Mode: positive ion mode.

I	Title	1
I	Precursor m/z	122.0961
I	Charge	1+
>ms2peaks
122.096 = 1000 (precursor)
79.054 = 166 (C6H7+ (C2H5N lost))
107.072 = 109
81.069 = 81 (C6H9+ (C2H3N lost))
106.063 = 62
77.038 = 38 (C6H5+ (C2H7N lost))
53.037 = 37
94.064 = 26
55.053 = 20
103.052 = 19
Result: The ion is C8H12N+. Class: Pyridines and derivatives. A better scan would help confirm this. (p = 0.98). Retention time: 13.3 min.

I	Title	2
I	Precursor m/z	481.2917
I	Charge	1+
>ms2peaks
355.225 = 1000
481.290 = 231 (precursor)
252.950 = 140
253.101 = 109
251.125 = 89 (C12H20NaO4+)
463.283 = 74 (C28H40NaO4+ (H2O lost))
301.801 = 61
356.268 = 46
329.137 = 45
237.068 = 33
Result: Ion formula probably C28H42NaO5+. A better scan would help confirm this. (p = 0.73). Retention time: 13.2 min.
Candidates for C28H42O5 [M+Na]+, with the chance of each: Chaxine B, CC(C)C(C)C=CC(C)C1CCC2C(=CC(=O)OC3(C)CCC(O)CC3=O)C(=O)CCC21C 0.26; other 0.74

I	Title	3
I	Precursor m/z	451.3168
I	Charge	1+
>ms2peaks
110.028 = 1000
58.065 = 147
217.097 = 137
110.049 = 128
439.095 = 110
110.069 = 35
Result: The ion is C28H44NaO3+. This ion alone may not settle the call. Some main peaks are unassigned, so the spectrum may be mixed. Retention time: 13.3 min.

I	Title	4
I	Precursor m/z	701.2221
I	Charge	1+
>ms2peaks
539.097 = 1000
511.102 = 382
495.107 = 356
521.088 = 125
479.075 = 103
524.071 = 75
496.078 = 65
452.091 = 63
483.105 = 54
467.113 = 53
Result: Formula candidates: C26H41N2O20+ (97% of fragment height). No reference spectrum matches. Retention time: 13.2 min.

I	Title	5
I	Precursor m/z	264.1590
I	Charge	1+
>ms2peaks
136.040 = 1000 (C7H6NO2+)
140.034 = 961 (C6H6NO3+)
55.017 = 671 (C3H3O+)
94.028 = 550
95.036 = 473 (C5H5NO+•)
57.034 = 450 (C3H5O+)
53.039 = 381 (C4H5+)
65.993 = 340
108.044 = 292 (C6H6NO+)
122.022 = 288
Result: Likely formula C15H21NO3 ([M+H]+, ion C15H22NO3+). (p = 0.90). Retention time: 13.4 min.
Candidates for C15H21NO3 [M+H]+, with the chance of each: Pyridoxatin, C=CC1CC(C)CC(C)C1c1c(O)ccn(O)c1=O 0.48; C=C(C)C1CCC(C)CC1c1c(O)ccn(O)c1=O 0.06; CC1CCC2C(C1)c1c(ccn(O)c1=O)OC2(C)C 0.06; other 0.40

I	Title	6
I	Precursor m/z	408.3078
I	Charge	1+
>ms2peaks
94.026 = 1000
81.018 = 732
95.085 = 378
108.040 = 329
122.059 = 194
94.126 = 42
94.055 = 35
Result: Low-mass fragments fit 95.085 C7H11+. Formula candidates: C24H42NO4+ (68% of fragment height). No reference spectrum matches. Retention time: 13.4 min.

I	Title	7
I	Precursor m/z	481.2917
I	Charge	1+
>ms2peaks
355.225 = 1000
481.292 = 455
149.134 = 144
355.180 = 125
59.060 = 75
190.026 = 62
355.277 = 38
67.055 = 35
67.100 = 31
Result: Likely formula C28H42O5 ([M+Na]+, ion C28H42NaO5+). This ion alone may not settle the call. (p = 0.88). Retention time: 13.1 min.

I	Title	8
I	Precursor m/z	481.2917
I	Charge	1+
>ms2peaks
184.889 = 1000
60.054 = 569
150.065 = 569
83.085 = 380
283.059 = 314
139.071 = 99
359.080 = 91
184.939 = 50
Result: Ion formula probably C28H42NaO5+. A better scan would help confirm this. Retention time: 13.4 min.

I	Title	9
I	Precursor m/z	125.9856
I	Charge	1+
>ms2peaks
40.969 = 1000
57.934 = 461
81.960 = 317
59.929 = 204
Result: Reads as inorganic or metal-containing ion. (p = 0.65). Retention time: 13.1 min.

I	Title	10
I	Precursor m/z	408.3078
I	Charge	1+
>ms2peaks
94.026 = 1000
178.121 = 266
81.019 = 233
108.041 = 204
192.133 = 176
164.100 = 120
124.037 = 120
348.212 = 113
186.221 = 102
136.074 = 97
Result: Formula candidates: C24H42NO4+ (55% of fragment height). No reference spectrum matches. Retention time: 13.2 min.

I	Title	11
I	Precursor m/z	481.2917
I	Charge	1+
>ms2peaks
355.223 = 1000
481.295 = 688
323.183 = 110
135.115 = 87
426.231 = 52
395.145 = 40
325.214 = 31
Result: Formula candidates: C28H42NaO5+ (66% of fragment height). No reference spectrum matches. Retention time: 13.4 min.

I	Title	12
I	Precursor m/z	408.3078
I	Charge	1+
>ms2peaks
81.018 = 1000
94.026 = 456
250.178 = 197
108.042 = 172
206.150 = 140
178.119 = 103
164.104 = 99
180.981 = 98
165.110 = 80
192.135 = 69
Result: Formula candidates: C24H42NO4+ (62% of fragment height). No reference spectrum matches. Retention time: 13.3 min.

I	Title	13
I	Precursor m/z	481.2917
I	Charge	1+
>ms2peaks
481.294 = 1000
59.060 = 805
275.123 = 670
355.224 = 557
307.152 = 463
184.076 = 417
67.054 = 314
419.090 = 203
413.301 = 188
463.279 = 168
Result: Low-mass fragments fit 67.054 C5H7+, 59.060 C2H7N2+. Formula candidates: C26H37N6O3+ (90% of fragment height). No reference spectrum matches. Retention time: 13.3 min.

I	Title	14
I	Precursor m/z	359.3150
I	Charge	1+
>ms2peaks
341.304 = 1000 (C21H41O3+ (H2O lost))
267.268 = 489 (C18H35O+ (C3H8O3 lost))
95.085 = 292 (C7H11+)
57.069 = 185 (C4H9+)
123.116 = 176 (C9H15+)
151.147 = 81 (C11H19+)
97.101 = 77 (C7H13+)
109.101 = 76 (C8H13+)
81.070 = 68 (C6H9+)
285.278 = 62 (C18H37O2+ (C3H6O2 lost))
Result: Likely the lipid MG 18:0 (C21H42O4, [M+H]+). (p = 0.73). Retention time: 13.4 min.

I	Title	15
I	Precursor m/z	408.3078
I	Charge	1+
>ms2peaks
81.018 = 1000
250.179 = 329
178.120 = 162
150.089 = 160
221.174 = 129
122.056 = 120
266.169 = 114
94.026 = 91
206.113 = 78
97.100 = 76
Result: Formula candidates: C24H42NO4+ (63% of fragment height). Top candidate: [M+H]+ of C24H41NO4. Under C24H42NO4+: assigned ions: 250.179 C15H24NO2+, 221.174 C11H25O4+, 97.100 C7H13+, 81.018 CH5O4+. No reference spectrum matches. Retention time: 13.4 min.

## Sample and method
Sample origin: Aspergillus section Flavi
Mass spectrometer: Agilent Quadrupole Time-of-Flight LC/MS
Material: agar culture plugs
Time: 7 days
Medium: Czapek yeast agar (CYA)
Extract: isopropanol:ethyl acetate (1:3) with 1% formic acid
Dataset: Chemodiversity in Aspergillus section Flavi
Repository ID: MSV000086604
